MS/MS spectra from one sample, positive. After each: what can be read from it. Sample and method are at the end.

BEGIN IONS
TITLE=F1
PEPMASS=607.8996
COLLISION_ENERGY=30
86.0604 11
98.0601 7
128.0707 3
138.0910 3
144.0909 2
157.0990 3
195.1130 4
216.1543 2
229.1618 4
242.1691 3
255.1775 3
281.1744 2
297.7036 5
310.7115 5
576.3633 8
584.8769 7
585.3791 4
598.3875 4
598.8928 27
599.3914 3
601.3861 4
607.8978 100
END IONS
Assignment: Fragments with one fitting formula: 128.0707 C6H10NO2+, 98.0601 C5H8NO+, 86.0604 C4H8NO+.

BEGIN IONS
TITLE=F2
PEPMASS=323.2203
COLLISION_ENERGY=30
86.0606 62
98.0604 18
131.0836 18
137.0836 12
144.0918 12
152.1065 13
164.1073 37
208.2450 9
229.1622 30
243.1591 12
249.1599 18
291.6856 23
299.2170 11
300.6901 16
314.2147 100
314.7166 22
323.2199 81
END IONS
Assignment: Fragments with one fitting formula: 98.0604 C5H8NO+, 86.0606 C4H8NO+.

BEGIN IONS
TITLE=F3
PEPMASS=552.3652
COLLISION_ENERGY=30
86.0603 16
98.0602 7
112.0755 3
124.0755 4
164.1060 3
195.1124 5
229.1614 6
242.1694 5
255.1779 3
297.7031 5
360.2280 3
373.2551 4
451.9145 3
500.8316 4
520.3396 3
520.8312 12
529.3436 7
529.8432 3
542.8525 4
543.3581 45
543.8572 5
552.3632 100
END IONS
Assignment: Fragments with one fitting formula: 98.0602 C5H8NO+, 86.0603 C4H8NO+.

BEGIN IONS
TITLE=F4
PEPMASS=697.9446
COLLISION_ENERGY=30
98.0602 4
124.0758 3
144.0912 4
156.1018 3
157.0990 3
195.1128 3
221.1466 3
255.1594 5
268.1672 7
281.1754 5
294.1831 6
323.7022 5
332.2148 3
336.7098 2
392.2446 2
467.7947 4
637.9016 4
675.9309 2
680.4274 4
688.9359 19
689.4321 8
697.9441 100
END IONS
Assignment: Fragments with one fitting formula: 124.0758 C7H10NO+, 98.0602 C5H8NO+.

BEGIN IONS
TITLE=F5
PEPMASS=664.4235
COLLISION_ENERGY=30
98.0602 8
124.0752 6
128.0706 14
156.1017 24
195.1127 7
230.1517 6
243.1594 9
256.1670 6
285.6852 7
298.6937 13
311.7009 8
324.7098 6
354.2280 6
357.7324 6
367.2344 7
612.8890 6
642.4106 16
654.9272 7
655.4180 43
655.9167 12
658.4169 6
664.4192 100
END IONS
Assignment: Fragments with one fitting formula: 128.0706 C6H10NO2+, 98.0602 C5H8NO+.

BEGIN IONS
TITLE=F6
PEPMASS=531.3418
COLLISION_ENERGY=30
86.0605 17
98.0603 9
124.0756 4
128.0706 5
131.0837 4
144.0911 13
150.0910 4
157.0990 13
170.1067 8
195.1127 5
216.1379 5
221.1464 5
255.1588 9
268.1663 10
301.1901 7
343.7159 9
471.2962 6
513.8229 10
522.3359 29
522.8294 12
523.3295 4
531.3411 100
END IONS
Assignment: Fragments with one fitting formula: 128.0706 C6H10NO2+, 98.0603 C5H8NO+, 86.0605 C4H8NO+.

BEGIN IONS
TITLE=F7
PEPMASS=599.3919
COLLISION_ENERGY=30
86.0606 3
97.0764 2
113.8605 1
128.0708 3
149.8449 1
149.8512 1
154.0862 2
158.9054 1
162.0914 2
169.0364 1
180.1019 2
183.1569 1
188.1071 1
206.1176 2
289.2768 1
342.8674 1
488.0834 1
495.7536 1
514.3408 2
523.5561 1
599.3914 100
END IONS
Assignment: Fragments with one fitting formula: 162.0914 C10H12NO+, 128.0708 C6H10NO2+, 97.0764 C5H9N2+, 86.0606 C4H8NO+.

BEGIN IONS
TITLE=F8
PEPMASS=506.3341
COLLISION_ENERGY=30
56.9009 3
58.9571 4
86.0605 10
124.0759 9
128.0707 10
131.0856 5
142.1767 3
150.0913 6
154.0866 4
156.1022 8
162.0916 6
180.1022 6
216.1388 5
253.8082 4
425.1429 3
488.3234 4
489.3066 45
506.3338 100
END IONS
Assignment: Fragments with one fitting formula: 162.0916 C10H12NO+, 156.1022 C8H14NO2+, 154.0866 C8H12NO2+, 131.0856 C10H11+, 128.0707 C6H10NO2+, 124.0759 C7H10NO+, 86.0605 C4H8NO+.

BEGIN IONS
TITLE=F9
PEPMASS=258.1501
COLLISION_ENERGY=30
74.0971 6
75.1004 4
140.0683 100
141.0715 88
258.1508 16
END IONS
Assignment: Tentative composition C10H22N2NaO4+. What was isolated is the M+1 isotope of that ion. Estimated probability 0.87.

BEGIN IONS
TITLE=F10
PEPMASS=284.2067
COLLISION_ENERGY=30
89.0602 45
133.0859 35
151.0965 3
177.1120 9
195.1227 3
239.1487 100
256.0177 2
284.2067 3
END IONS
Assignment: Composition C12H30NO6+; not identified further.

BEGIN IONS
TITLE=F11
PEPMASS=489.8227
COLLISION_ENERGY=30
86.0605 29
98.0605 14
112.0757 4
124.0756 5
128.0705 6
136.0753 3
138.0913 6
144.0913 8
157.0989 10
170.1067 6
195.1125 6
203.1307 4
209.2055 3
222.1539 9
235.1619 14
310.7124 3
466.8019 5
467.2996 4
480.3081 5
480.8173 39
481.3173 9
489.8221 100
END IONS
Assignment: Fragments with one fitting formula: 124.0756 C7H10NO+, 112.0757 C6H10NO+, 98.0605 C5H8NO+, 86.0605 C4H8NO+.

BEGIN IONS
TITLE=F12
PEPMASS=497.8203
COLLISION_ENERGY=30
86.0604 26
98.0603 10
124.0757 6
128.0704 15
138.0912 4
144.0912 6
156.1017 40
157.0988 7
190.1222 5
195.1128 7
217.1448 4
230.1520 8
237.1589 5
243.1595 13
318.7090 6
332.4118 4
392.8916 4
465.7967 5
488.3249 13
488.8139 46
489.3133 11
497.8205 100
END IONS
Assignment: Mass differences fit CH4O to 465.7967. Fragments with one fitting formula: 124.0757 C7H10NO+, 98.0603 C5H8NO+, 86.0604 C4H8NO+.

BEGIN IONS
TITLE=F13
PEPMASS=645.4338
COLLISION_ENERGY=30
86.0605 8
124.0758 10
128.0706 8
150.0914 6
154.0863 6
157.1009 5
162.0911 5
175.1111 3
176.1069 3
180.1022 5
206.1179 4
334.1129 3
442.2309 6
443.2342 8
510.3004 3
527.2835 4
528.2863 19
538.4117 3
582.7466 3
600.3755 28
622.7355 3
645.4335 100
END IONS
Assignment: Fragments with one fitting formula: 150.0914 C9H12NO+, 128.0706 C6H10NO2+, 124.0758 C7H10NO+, 86.0605 C4H8NO+.

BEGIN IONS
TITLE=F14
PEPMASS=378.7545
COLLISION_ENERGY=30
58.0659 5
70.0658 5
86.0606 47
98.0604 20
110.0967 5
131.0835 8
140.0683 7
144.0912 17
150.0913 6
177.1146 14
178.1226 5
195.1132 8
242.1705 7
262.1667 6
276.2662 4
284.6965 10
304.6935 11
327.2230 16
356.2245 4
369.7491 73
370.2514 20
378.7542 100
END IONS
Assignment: Fragments with one fitting formula: 110.0967 C7H12N+, 98.0604 C5H8NO+, 86.0606 C4H8NO+, 70.0658 C4H8N+.

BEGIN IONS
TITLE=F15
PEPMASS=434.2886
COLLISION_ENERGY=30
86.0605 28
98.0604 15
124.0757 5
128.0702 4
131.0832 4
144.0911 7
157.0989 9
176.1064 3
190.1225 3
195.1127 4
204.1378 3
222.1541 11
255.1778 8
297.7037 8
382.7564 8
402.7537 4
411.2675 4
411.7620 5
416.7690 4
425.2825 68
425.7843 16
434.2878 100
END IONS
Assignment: Fragments with one fitting formula: 124.0757 C7H10NO+, 98.0604 C5H8NO+, 86.0605 C4H8NO+.

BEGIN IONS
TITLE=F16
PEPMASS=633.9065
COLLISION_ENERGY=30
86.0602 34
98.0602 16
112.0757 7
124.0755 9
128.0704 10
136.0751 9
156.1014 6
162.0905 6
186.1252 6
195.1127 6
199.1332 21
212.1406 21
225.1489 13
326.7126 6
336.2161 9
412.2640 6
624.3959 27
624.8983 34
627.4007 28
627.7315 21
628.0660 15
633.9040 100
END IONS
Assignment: Fragments with one fitting formula: 112.0757 C6H10NO+, 98.0602 C5H8NO+, 86.0602 C4H8NO+.

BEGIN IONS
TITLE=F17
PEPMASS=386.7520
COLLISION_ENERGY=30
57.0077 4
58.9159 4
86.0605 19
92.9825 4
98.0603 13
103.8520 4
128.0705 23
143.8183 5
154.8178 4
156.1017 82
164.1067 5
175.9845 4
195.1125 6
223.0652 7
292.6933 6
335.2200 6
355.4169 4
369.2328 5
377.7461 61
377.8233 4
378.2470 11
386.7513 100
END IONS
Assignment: Fragments with one fitting formula: 98.0603 C5H8NO+, 86.0605 C4H8NO+.

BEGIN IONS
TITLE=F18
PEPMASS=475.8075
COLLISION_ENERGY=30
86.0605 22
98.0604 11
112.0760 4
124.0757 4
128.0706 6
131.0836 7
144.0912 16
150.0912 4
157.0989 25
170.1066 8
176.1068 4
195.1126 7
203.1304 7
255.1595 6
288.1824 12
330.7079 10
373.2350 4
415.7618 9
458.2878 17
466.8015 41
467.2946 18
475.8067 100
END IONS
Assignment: Fragments with one fitting formula: 128.0706 C6H10NO2+, 124.0757 C7H10NO+, 112.0760 C6H10NO+, 98.0604 C5H8NO+, 86.0605 C4H8NO+.

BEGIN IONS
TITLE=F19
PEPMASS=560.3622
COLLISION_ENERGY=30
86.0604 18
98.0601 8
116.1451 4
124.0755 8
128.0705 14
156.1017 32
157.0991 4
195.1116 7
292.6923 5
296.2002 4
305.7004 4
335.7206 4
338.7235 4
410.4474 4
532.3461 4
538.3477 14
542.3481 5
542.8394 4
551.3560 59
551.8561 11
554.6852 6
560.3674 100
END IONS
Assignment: Fragments with one fitting formula: 98.0601 C5H8NO+, 86.0604 C4H8NO+.

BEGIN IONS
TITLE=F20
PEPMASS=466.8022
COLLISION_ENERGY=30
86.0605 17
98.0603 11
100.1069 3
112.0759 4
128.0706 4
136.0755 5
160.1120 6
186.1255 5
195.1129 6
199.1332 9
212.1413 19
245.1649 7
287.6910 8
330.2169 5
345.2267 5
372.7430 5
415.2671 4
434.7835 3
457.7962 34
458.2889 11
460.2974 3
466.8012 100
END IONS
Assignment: Fragments with one fitting formula: 128.0706 C6H10NO2+, 112.0759 C6H10NO+, 98.0603 C5H8NO+, 86.0605 C4H8NO+.

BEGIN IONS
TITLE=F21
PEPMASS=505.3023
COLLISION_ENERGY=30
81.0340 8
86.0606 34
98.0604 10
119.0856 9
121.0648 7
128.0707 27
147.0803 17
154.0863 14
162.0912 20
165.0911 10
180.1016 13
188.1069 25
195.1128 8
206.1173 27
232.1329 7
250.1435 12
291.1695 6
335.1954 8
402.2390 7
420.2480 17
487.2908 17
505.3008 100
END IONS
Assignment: Fragments with one fitting formula: 154.0863 C8H12NO2+, 128.0707 C6H10NO2+, 121.0648 C8H9O+, 119.0856 C9H11+, 98.0604 C5H8NO+, 86.0606 C4H8NO+, 81.0340 C5H5O+.

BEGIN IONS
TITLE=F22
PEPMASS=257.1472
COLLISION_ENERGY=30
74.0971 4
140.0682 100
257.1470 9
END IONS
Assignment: Composition C10H22N2NaO4+; not identified further. Estimated probability 0.96.
Peaks: 257.1470: precursor | 140.0682: C5H11NNaO2+ | 74.0971: C4H12N+
